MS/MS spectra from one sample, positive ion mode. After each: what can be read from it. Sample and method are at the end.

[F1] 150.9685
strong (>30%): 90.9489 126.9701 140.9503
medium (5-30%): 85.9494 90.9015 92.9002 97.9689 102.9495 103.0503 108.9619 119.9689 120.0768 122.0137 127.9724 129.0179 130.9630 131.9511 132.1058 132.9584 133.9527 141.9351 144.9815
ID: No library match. No confident formula. Precursor loses H2O to 132.9584, HF to 130.9630. It comes off at 15.0 min.

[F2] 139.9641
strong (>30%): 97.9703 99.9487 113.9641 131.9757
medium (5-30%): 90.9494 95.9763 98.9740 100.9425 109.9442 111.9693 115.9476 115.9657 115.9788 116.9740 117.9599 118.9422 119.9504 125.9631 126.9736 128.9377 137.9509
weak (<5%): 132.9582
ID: Likely inorganic or metal-containing ion. (p = 0.80). It comes off at 15.0 min.

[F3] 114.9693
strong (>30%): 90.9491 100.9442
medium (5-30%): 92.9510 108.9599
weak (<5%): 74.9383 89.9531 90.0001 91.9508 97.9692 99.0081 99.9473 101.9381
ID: Likely inorganic or metal-containing ion. (p = 0.80). It comes off at 15.0 min.

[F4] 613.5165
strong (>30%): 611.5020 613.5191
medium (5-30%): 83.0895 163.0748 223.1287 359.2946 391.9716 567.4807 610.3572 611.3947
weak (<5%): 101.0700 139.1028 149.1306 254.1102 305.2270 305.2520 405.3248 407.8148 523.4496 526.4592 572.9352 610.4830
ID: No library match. No confident formula. Fragments with one fitting formula: 101.0700 C4H9N2O+. It comes off at 12.0 min.

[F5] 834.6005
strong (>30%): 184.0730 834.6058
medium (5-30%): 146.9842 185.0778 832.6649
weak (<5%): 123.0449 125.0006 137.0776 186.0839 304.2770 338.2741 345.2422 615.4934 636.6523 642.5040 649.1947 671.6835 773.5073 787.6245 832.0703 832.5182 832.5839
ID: Likely the lipid PC 40:6 (C48H84NO8P, [M+H]+). (p = 0.75). It comes off at 12.9 min.
Peak assignments: 834.6058 C48H85NO8P+ precursor; 184.0730 C5H15NO4P+; 146.9842 C4H4O4P+

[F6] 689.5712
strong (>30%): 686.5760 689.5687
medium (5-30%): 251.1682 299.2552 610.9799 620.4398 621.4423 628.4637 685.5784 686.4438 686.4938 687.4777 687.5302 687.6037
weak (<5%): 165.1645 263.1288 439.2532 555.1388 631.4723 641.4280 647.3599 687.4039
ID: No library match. No confident formula. Fragments with one fitting formula: 165.1645 C12H21+. It comes off at 13.6 min.

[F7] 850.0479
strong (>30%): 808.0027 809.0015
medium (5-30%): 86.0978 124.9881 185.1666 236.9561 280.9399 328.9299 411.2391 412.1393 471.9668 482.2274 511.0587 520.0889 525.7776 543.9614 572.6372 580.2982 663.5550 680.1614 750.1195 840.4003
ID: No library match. No confident formula. Precursor loses C3H6 to 808.0027. Fragments with one fitting formula: 86.0978 C5H12N+. Often a marker: 86.0978 (leucine or isoleucine immonium); isomers are possible. It comes off at 5.0 min.

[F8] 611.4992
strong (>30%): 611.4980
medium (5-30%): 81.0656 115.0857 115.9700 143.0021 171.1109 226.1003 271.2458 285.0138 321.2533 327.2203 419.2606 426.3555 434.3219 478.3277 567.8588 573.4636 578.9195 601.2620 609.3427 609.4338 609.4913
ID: Tentative composition C38H68NaO4+. A better scan would help confirm this. It comes off at 10.6 min.

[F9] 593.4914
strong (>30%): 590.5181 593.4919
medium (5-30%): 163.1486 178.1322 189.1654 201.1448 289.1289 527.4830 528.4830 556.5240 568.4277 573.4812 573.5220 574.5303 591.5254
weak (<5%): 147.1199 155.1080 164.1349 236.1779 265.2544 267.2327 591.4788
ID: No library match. No confident formula. Precursor loses HF to 573.4812. Fragments with one fitting formula: 163.1486 C12H19+. It comes off at 12.7 min.

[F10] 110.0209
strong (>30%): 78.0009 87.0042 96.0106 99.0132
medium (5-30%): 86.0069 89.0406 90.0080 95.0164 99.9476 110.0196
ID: Reads as magnesium adduct ion (MgC2H7O2Na+). (p = 0.81). It comes off at 1.8 min.

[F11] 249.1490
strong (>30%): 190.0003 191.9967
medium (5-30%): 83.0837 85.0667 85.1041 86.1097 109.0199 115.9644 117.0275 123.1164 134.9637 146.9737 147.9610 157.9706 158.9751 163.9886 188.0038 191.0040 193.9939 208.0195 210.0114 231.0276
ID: Tentative composition C15H21O3+. A better scan would help confirm this. Much of the strong signal is not assigned to this ion. It comes off at 10.7 min.

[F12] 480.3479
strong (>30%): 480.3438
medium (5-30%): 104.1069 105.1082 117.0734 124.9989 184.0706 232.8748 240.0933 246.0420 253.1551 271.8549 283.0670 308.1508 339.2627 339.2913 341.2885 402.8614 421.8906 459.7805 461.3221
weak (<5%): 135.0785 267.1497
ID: Tentative composition C24H51NO6P+. A better scan would help confirm this. It comes off at 7.8 min.

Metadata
Species: Mus musculus
Acquired on: maXis
Preparation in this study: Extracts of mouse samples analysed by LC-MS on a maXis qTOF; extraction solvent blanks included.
Model: MUP-uPA
Genotype: wild type
Data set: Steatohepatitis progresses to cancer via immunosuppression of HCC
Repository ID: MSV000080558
